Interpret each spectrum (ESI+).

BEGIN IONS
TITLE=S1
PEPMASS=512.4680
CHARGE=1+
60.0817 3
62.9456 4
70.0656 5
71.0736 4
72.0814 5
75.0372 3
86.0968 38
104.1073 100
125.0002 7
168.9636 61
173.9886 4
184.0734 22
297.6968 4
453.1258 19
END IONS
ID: By mass alone: 104.1073 C5H14NO+, 86.0968 C5H12N+, 72.0814 C4H10N+, 70.0656 C4H8N+. Commonly read as 104.1073 (choline), though other structures fit. No confident formula. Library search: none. Elutes at 4.1 min.

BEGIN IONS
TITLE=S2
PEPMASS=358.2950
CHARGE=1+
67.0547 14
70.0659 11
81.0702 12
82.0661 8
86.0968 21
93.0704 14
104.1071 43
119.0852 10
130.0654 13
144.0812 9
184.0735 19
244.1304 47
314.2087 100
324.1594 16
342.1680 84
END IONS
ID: Tentative composition C20H40NO4+. A better scan would help confirm this. Elutes at 4.1 min.

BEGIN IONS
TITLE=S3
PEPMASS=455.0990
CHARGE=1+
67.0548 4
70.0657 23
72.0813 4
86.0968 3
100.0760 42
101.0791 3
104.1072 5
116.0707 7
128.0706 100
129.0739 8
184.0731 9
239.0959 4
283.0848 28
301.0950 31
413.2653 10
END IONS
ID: By mass alone: 116.0707 C5H10NO2+, 70.0657 C4H8N+. Commonly read as 70.0657 (proline immonium), though other structures fit. No confident formula. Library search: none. Elutes at 4.1 min.

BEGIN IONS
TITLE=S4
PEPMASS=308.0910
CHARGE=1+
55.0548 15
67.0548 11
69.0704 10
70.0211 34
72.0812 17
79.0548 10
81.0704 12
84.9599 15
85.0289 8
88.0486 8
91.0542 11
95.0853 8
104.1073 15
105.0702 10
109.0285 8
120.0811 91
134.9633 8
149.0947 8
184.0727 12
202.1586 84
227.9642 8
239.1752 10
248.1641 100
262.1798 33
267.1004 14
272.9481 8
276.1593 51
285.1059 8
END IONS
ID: By mass alone: 120.0811 C8H10N+, 104.1073 C5H14NO+, 81.0704 C6H9+, 79.0548 C6H7+, 72.0812 C4H10N+, 69.0704 C5H9+, 67.0548 C5H7+, 55.0548 C4H7+. Commonly read as 120.0811 (phenylalanine immonium), 104.1073 (choline), though other structures fit. No confident formula. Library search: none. Elutes at 4.1 min.

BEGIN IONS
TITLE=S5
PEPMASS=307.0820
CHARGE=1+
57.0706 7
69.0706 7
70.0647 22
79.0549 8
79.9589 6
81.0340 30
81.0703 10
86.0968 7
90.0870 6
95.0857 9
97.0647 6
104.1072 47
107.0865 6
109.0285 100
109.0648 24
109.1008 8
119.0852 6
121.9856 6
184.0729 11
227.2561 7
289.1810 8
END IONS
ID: By mass alone: 104.1072 C5H14NO+, 95.0857 C7H11+, 86.0968 C5H12N+, 81.0703 C6H9+, 79.0549 C6H7+, 70.0647 C4H8N+, 69.0706 C5H9+, 57.0706 C4H9+. Commonly read as 104.1072 (choline), 70.0647 (proline immonium), though other structures fit. No confident formula. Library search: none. Elutes at 4.1 min.

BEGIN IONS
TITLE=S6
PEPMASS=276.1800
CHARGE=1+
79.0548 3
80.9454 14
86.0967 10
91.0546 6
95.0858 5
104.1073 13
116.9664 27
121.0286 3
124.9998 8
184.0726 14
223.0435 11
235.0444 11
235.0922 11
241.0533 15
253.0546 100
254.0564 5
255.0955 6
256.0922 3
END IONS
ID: By mass alone: 104.1073 C5H14NO+, 95.0858 C7H11+, 91.0546 C7H7+, 86.0967 C5H12N+. No confident formula. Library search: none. Elutes at 4.0 min.

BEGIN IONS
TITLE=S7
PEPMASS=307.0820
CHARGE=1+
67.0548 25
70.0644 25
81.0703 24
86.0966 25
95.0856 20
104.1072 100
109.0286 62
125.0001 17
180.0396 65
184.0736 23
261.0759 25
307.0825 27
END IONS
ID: Losses from the precursor: CH2O2 to 261.0759. Tentative composition C16H11N4O3+. A better scan would help confirm this. Elutes at 4.0 min.

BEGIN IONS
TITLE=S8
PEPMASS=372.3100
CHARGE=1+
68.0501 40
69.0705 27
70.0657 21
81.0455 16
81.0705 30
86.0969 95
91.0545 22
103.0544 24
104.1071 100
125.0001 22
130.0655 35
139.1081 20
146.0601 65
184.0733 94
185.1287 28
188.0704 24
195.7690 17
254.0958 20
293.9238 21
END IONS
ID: By mass alone: 130.0655 C9H8N+, 104.1071 C5H14NO+, 103.0544 C8H7+, 91.0545 C7H7+, 86.0969 C5H12N+, 81.0705 C6H9+, 69.0705 C5H9+, 68.0501 C4H6N+. Commonly read as 130.0655 (indole methylene), 104.1071 (choline), 91.0545 (benzyl or tropylium), though other structures fit. No confident formula. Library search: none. Elutes at 4.0 min.

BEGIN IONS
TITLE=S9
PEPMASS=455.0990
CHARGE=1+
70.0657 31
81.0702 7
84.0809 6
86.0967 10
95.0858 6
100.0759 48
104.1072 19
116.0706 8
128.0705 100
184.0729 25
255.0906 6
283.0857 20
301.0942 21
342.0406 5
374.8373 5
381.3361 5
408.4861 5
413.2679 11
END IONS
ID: By mass alone: 116.0706 C5H10NO2+, 104.1072 C5H14NO+, 95.0858 C7H11+, 86.0967 C5H12N+, 84.0809 C5H10N+, 81.0702 C6H9+, 70.0657 C4H8N+. Commonly read as 104.1072 (choline), 70.0657 (proline immonium), though other structures fit. No confident formula. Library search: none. Elutes at 4.1 min.

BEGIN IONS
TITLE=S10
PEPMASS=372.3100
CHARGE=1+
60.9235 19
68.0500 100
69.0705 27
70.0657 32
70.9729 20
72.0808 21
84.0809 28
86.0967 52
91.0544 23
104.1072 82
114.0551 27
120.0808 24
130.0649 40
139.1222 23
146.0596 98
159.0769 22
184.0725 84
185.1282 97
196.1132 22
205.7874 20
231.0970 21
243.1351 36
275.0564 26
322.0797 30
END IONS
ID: By mass alone: 114.0551 C5H8NO2+, 104.1072 C5H14NO+, 91.0544 C7H7+, 86.0967 C5H12N+, 84.0809 C5H10N+, 70.0657 C4H8N+, 69.0705 C5H9+, 68.0500 C4H6N+. Commonly read as 104.1072 (choline), 91.0544 (benzyl or tropylium), 84.0809 (lysine or pipecolate immonium), though other structures fit. No confident formula. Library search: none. Elutes at 4.1 min.

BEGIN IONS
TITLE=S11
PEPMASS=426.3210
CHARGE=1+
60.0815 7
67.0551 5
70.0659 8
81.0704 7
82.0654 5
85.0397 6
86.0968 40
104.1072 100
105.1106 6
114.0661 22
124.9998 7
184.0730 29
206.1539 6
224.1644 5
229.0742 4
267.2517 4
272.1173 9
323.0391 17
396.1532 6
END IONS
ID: By mass alone: 104.1072 C5H14NO+, 86.0968 C5H12N+, 85.0397 C3H5N2O+, 81.0704 C6H9+, 70.0659 C4H8N+, 60.0815 C3H10N+. Commonly read as 104.1072 (choline), though other structures fit. No confident formula. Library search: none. Elutes at 4.1 min.

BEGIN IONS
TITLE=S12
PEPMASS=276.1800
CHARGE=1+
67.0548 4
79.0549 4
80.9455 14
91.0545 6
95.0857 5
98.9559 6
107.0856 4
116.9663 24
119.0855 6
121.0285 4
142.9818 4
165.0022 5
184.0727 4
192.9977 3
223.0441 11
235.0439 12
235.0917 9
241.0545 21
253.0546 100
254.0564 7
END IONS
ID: Tentative composition C13H26NO5+. This spectrum alone may not be enough to confirm it. Much of the strong signal is not assigned to this ion. Elutes at 4.1 min.

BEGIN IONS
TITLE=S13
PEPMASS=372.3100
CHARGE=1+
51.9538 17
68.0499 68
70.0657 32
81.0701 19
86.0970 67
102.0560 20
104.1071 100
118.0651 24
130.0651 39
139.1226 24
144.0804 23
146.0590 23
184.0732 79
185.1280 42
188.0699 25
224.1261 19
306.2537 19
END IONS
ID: By mass alone: 104.1071 C5H14NO+, 102.0560 C4H8NO2+, 86.0970 C5H12N+, 81.0701 C6H9+, 70.0657 C4H8N+, 68.0499 C4H6N+. Commonly read as 104.1071 (choline), 70.0657 (proline immonium), though other structures fit. No confident formula. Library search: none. Elutes at 4.1 min.

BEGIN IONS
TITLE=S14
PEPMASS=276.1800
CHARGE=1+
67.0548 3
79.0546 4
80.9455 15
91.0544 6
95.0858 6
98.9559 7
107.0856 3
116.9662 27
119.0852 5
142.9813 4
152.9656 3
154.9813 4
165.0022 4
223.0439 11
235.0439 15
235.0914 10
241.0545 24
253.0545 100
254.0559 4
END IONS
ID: By mass alone: 95.0858 C7H11+, 91.0544 C7H7+. No confident formula. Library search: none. Elutes at 4.1 min.

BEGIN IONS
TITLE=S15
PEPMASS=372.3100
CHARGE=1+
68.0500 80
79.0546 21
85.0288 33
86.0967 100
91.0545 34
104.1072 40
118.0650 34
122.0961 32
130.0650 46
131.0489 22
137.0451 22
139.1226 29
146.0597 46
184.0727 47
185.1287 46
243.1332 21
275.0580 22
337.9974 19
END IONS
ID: By mass alone: 104.1072 C5H14NO+, 91.0545 C7H7+, 86.0967 C5H12N+, 85.0288 C4H5O2+, 79.0546 C6H7+, 68.0500 C4H6N+. Commonly read as 104.1072 (choline), 91.0545 (benzyl or tropylium), though other structures fit. No confident formula. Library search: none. Elutes at 4.1 min.

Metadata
Sample origin: Papio
Acquired on: Q Exactive
Preparation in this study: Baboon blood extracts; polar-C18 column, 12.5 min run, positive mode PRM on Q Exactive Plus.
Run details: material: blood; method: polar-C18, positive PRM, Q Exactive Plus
Title: Massive UTEP BB Pos PRM 04192019
Repository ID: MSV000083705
